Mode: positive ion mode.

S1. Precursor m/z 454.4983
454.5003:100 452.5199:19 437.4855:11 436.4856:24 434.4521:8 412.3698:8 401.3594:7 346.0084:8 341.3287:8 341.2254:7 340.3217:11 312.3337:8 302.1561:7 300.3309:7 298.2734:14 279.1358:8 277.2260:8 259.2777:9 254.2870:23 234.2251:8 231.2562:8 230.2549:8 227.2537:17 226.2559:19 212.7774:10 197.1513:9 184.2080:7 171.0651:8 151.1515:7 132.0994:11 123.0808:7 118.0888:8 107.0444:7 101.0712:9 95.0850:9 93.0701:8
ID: Tentative composition C30H64NO+. Much of the strong signal is not assigned to this ion. Elutes at 9.6 min.

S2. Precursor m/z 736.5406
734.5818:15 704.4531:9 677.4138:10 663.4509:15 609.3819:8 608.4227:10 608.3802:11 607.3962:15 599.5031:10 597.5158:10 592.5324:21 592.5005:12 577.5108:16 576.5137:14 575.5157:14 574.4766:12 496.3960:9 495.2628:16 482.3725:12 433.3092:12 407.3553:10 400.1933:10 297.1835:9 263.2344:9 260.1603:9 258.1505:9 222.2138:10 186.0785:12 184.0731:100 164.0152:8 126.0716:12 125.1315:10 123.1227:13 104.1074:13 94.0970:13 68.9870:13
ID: Low-mass fragments fit 125.1315 C9H17+, 104.1074 C5H14NO+. No formula scored well. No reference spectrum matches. Elutes at 10.6 min.

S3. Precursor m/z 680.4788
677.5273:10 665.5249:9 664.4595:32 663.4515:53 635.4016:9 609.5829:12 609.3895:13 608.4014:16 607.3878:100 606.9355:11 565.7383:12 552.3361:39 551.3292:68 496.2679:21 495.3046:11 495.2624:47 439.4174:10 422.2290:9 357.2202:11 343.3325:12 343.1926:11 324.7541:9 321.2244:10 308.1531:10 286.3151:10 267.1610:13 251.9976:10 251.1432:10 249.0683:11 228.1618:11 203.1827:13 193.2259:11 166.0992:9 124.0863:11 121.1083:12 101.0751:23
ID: [M+NH4]+ of C42H63O4P, probably Tris(2,4-di-tert-butylphenyl)phosphate, CC(C)(C)c1ccc(OP(=O)(Oc2ccc(C(C)(C)C)cc2C(C)(C)C)Oc2ccc(C(C)(C)C)cc2C(C)(C)C)c(C(C)(C)C)c1. Class: Organic phosphoric acids and derivatives. Elutes at 10.5 min.
Chance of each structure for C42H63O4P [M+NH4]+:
  Tris(2,4-di-tert-butylphenyl)phosphate, CC(C)(C)c1ccc(OP(=O)(Oc2ccc(C(C)(C)C)cc2C(C)(C)C)Oc2ccc(C(C)(C)C)cc2C(C)(C)C)c(C(C)(C)C)c1: 0.79
  other: 0.21
Fragment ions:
  664.4595 C42H65O4P+•
  663.4515 C42H64O4P+ (NH3 lost)
  608.4014 C38H57O4P+•
  607.3878 C38H56O4P+ (C4H11N lost)
  552.3361 C34H49O4P+•
  551.3292 C34H48O4P+
  495.3046 C31H44O3P+
  495.2624 C30H40O4P+
  251.1432 C18H19O+

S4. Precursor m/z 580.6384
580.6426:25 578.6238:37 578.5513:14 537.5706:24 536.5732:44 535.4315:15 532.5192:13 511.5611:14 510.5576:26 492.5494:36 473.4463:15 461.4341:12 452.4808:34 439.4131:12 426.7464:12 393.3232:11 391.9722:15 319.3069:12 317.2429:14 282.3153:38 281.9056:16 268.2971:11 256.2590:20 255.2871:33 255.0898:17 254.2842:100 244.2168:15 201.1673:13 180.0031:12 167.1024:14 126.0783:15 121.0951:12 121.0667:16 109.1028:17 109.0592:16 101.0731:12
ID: Tentative composition C39H82NO+. Much of the strong signal is not assigned to this ion. Elutes at 11.7 min.

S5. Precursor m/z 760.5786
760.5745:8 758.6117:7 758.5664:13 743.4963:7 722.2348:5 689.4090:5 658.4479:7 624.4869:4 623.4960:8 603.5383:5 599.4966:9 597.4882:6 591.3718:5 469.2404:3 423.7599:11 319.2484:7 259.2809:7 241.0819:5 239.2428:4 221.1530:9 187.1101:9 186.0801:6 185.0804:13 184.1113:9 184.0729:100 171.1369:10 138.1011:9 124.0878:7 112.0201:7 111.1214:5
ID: Likely formula C42H82NO8P ([M+H]+, ion C42H83NO8P+). This scan alone may not settle the call. Elutes at 12.9 min.
Fragment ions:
  623.4960 C34H72O7P+
  603.5383 C39H71O4+
  319.2484 C17H35O5+
  241.0819 C8H18O6P+
  221.1530 C14H21O2+
  187.1101 C13H15O+
  185.0804 C9H13O4+
  184.1113 C13H14N+
  171.1369 C10H19O2+

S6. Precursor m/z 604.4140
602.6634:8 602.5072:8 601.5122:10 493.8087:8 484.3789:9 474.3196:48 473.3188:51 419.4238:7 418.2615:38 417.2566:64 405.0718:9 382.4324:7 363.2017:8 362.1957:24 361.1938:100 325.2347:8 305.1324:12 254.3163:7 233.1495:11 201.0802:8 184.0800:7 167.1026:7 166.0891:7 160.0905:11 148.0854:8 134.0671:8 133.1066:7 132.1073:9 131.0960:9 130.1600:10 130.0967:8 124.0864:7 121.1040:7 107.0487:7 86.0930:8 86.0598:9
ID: Low-mass fragments fit 130.1600 C8H20N+, 86.0598 C4H8NO+. No formula scored well. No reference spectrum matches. Elutes at 9.9 min.

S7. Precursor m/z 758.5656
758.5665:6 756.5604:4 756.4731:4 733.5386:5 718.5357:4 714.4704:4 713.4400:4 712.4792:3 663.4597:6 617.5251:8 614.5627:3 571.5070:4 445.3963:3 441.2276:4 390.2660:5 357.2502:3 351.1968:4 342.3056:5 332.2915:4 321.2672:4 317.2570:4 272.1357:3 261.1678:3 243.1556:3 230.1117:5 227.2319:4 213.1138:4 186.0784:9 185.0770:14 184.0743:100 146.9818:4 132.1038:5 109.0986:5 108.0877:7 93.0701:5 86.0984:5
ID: Likely formula C42H80NO8P ([M+H]+, ion C42H81NO8P+). Class: Glycerophospholipids. Elutes at 10.9 min.
Fragment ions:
  617.5251 C36H74O5P+
  390.2660 C23H36NO4+
  93.0701 C7H9+

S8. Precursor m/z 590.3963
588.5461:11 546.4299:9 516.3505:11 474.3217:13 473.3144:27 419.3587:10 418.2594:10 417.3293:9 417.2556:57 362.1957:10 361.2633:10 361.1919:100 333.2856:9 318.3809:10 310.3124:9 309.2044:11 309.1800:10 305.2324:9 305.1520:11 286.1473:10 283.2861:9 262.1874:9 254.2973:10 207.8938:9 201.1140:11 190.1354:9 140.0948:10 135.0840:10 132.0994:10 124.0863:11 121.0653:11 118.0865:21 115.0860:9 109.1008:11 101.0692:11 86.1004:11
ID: Low-mass fragments fit 121.0653 C8H9O+, 118.0865 C5H12NO2+, 115.0860 C5H11N2O+, 109.1008 C8H13+. No formula scored well. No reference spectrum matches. Elutes at 9.9 min.

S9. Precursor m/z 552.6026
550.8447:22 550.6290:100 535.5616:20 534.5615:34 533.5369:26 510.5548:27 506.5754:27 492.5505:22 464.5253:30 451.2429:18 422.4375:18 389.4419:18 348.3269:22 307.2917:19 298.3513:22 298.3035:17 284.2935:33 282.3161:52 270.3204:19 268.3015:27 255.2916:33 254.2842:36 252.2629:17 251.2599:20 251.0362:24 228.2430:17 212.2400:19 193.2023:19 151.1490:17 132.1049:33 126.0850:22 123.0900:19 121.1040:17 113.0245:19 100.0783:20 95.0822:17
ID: Precursor loses C3H6 to 510.5548. Low-mass fragments fit 151.1490 C11H19+. No formula scored well. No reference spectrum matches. Elutes at 11.3 min.

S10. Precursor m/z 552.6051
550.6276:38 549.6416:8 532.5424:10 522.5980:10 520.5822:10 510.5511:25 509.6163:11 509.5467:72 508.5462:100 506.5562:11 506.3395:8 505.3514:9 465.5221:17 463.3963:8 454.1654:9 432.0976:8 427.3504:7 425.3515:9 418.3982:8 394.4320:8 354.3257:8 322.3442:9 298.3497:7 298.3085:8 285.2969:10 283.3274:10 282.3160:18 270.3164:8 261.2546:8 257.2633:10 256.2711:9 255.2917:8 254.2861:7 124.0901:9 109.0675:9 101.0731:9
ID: Tentative composition C37H78NO+. This scan alone may not settle the call. Much of the strong signal is not assigned to this ion. Elutes at 12.5 min.

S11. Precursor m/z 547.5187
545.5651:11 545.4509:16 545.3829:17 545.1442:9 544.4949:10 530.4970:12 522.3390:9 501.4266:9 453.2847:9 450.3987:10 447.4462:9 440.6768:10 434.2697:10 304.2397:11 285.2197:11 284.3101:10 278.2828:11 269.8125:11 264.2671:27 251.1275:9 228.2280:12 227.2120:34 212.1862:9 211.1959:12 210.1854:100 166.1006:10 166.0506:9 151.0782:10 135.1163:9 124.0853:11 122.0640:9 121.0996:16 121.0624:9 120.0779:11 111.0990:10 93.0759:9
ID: Low-mass fragments fit 135.1163 C10H15+. Formula candidates: C35H67N2O2+ (score 0.23, explains 39%). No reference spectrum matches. Elutes at 10.3 min.

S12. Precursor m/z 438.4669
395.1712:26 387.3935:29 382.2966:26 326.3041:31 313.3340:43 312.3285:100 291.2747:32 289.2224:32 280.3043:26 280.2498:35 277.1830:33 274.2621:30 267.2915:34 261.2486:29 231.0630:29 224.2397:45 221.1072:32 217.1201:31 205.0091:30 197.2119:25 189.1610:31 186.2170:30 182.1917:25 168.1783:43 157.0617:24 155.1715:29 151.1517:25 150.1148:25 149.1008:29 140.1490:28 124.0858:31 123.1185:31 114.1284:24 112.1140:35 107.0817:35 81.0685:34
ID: Tentative composition C29H60NO+. Much of the strong signal is not assigned to this ion. Elutes at 13.1 min.

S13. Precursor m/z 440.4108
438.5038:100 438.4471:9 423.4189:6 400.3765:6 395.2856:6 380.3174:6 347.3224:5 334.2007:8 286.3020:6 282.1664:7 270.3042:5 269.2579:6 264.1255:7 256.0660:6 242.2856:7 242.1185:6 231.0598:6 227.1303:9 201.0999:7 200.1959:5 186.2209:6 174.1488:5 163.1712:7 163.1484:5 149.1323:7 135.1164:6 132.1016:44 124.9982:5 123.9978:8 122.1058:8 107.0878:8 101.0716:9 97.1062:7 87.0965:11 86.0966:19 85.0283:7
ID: Tentative composition C27H54NO3+. This scan alone may not settle the call. Elutes at 10.7 min.

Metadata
Sample origin: Pseudomonas aeruginosa
Mass spectrometer: maXis
Study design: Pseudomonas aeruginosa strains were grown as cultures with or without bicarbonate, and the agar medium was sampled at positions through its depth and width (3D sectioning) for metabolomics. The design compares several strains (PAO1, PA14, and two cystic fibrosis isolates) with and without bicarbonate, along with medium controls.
Treatment: no bicarbonate (control)
Strain: PACF08
Data set: Bicarbonate and Pseudomonas 3D
Keywords: 3D Microbial culture
Repository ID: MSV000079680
